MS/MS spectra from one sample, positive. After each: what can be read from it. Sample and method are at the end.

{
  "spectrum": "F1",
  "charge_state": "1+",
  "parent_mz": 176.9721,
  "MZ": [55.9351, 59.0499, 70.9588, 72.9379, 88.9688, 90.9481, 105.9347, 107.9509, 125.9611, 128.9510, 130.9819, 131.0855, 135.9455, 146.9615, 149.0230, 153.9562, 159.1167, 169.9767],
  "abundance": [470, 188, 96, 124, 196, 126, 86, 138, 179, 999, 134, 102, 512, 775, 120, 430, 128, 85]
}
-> Reads as inorganic or metal-containing ion. Retention 1.3 min.

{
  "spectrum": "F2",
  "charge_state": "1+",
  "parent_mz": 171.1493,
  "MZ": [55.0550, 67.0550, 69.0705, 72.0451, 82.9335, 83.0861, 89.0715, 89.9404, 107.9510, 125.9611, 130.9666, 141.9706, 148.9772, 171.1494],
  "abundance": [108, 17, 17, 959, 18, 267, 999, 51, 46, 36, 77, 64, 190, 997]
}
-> Ion C9H19N2O+, likely [M+H]+ of C9H18N2O; structure open. Retention 1.3 min.
Assigned peaks: 171.1494 = C9H19N2O+ precursor | 89.0715 = C3H9N2O+ (loss of C6H10) | 83.0861 = C6H11+ (loss of C3H8N2O) | 72.0451 = C3H6NO+ (loss of C6H13N) | 55.0550 = C4H7+
Chance of each structure for C9H18N2O [M+H]+: 0.14 3-Cyclohexyl-1,1-dimethylurea, CN(C)C(=O)NC1CCCCC1 | 0.86 none of these

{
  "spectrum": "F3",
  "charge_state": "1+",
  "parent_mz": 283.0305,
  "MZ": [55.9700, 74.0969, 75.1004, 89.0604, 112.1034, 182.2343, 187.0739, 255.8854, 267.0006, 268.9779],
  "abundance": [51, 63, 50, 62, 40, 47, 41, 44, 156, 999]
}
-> By mass alone: 74.0969 C4H12N+. No confident formula. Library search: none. Retention 1.3 min.

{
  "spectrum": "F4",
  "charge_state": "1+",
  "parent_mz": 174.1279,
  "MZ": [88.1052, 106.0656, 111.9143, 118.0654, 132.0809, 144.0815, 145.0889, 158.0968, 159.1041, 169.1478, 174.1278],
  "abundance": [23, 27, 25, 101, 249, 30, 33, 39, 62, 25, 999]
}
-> [M+H]+ of C12H15N, probably 2,2,4-Trimethyl-1,2-dihydroquinoline, CC1=CC(C)(C)Nc2ccccc21. Retention 1.4 min.
Assigned peaks: 174.1278 = C12H16N+ precursor | 159.1041 = C11H13N+• | 158.0968 = C11H12N+ (loss of CH4) | 145.0889 = C10H11N+• | 144.0815 = C10H10N+ (loss of C2H6) | 132.0809 = C9H10N+ (loss of C3H6) | 118.0654 = C8H8N+ (loss of C4H8) | 106.0656 = C7H8N+ (loss of C5H8)
Chance of each structure for C12H15N [M+H]+: 0.85 2,2,4-Trimethyl-1,2-dihydroquinoline, CC1=CC(C)(C)Nc2ccccc21 | 0.15 none of these

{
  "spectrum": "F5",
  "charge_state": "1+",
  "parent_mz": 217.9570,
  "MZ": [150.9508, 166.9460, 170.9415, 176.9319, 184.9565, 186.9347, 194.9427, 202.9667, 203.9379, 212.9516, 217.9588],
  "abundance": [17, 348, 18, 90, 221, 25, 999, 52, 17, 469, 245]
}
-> Reads as inorganic or metal-containing ion. Retention 1.4 min.

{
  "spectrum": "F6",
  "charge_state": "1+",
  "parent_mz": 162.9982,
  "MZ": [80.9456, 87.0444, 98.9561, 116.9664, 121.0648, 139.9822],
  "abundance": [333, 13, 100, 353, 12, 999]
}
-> Reads as inorganic or metal-containing ion. Retention 1.4 min.

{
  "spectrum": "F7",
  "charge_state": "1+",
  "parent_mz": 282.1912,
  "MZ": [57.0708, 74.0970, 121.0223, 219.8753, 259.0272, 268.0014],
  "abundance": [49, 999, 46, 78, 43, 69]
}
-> Ion formula probably C12H28NO6+. Retention 1.4 min.
Assigned peaks: 74.0970 = C4H12N+ | 57.0708 = C4H9+

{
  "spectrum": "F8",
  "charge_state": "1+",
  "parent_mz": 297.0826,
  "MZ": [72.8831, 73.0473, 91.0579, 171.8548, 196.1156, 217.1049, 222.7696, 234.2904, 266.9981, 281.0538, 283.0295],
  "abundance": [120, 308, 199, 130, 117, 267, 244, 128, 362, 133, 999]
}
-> Likely iron adduct ion: FeC10H25O4S+. Retention 1.5 min.

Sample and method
Acquired on: Q Exactive HF
Run details: method: LC-MS/MS positive mode, Q Exactive HF; run type: blank
Title: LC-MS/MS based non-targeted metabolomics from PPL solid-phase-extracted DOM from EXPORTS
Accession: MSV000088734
